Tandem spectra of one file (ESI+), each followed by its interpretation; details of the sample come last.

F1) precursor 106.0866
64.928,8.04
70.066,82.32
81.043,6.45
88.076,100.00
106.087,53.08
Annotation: [M+H]+ of C4H11NO2, probably Diethanolamine, OCCNCCO. Estimated probability 0.87. RT = 25 s.
Chance of each structure for C4H11NO2 [M+H]+: Diethanolamine, OCCNCCO (87%); other (13%)
Peak assignments: m/z 106.087 C4H12NO2+ (precursor); m/z 88.076 C4H10NO+; m/z 70.066 C4H8N+

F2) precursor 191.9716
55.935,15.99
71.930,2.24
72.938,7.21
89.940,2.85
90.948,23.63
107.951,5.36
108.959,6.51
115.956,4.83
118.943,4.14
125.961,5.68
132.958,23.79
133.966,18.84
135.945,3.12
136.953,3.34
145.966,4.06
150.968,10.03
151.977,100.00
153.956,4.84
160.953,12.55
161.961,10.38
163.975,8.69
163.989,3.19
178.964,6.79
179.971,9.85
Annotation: Reads as inorganic or metal-containing ion. Estimated probability 0.80. RT = 23 s

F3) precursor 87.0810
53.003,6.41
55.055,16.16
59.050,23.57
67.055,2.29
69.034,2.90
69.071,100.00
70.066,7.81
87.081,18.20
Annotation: C5H11O+; most likely C5H10O as [M+H]+. No structure assigned. Estimated probability 0.88. RT = 20 s.
Chance of each structure for C5H10O [M+H]+: Pentanal, CCCCC=O (28%); Cyclopentanol, OC1CCCC1 (6%); 1-Penten-3-ol, C=CC(O)CC (5%); Tetrahydropyran, C1CCOCC1 (5%); other (56%)
Peak assignments: m/z 87.081 C5H11O+ (precursor); m/z 69.071 C5H9+; m/z 59.050 C3H7O+; m/z 55.055 C4H7+

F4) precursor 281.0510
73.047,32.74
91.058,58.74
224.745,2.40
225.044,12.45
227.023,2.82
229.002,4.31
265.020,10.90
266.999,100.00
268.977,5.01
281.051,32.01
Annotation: Reads as siloxane background ion. Estimated probability 0.95. RT = 25 s

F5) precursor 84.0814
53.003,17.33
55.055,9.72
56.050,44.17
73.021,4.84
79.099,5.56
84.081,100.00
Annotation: Tentative composition C5H10N+. Estimated probability 0.88. RT = 26 s.
Chance of each structure for C5H9N [M+H]+: 2-methyl-1-azabicyclo[1.1.1]pentane, CC1C2CN1C2 (6%); 1,2,3,6-Tetrahydropyridine, C1=CCNCC1 (6%); 2-Methylbutyronitrile, CCC(C)C#N (5%); other (83%)
Peak assignments: m/z 84.081 C5H10N+ (precursor); m/z 56.050 C3H6N+; m/z 55.055 C4H7+

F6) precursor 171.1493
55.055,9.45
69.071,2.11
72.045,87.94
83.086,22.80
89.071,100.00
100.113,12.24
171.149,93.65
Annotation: C9H19N2O+; most likely C9H18N2O as [M+H]+. No structure assigned. Estimated probability 0.90. RT = 20 s.
Chance of each structure for C9H18N2O [M+H]+: 3-Cyclohexyl-1,1-dimethylurea, CN(C)C(=O)NC1CCCCC1 (28%); other (72%)
Peak assignments: m/z 171.149 C9H19N2O+ (precursor); m/z 100.113 C6H14N+; m/z 89.071 C3H9N2O+; m/z 83.086 C6H11+; m/z 72.045 C3H6NO+; m/z 55.055 C4H7+

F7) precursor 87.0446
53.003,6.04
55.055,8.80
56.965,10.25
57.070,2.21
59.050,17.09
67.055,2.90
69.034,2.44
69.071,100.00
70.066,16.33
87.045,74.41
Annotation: Neutral losses: CO to 59.050. Formula: undetermined. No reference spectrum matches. RT = 23 s

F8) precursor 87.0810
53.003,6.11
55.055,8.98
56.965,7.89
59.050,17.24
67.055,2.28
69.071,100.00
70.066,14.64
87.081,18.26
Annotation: Neutral losses: H2O to 69.071, C2H4 to 59.050. Formula: undetermined. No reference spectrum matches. RT = 25 s

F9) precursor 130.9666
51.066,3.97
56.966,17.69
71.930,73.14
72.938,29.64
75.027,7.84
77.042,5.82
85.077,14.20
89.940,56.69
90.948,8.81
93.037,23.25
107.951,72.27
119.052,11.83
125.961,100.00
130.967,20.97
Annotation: Reads as inorganic or metal-containing ion. Estimated probability 0.80. RT = 23 s

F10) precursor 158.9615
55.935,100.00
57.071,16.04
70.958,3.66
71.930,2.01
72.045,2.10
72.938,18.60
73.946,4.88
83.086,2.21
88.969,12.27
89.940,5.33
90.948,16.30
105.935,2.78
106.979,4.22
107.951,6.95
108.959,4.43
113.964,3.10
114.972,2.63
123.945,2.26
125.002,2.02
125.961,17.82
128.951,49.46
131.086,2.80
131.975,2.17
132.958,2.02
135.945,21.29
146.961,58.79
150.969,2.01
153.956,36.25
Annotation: Reads as inorganic or metal-containing ion. Estimated probability 0.80. RT = 26 s

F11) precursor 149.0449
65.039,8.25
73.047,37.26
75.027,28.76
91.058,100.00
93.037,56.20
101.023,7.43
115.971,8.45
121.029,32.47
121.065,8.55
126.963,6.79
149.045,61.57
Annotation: Fragments with one fitting formula: 101.023 C4H5O3+. Formula: undetermined. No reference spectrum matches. RT = 25 s

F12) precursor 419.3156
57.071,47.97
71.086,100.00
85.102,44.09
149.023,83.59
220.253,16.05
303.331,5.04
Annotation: Fragments with one fitting formula: 149.023 C8H5O3+, 85.102 C6H13+. Often a marker: 149.023 (phthalate); isomers are possible. Formula: undetermined. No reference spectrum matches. RT = 26 s

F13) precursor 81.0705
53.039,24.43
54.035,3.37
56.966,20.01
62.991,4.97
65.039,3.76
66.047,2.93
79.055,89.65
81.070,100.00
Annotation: Neutral losses: C2H4 to 53.039. Fragments with one fitting formula: 79.055 C6H7+. Formula: undetermined. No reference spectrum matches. RT = 22 s

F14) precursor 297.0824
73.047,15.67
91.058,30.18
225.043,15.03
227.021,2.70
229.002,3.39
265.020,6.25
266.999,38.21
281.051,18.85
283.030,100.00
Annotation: Reads as iron adduct ion (FeC10H25O4S+). Estimated probability 0.68. RT = 23 s

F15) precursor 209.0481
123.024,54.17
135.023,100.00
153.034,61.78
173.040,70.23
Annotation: Reads as calcium adduct ion (CaC9H13O3+). Estimated probability 0.54. RT = 20 s

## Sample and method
Acquired on: Q Exactive HF
Preparation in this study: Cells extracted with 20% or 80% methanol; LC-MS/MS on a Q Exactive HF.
Extract: 20% methanol
Medium: BG11
Run type: medium control
Title: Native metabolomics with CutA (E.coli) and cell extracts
Keywords: Native metabolomics, CutA
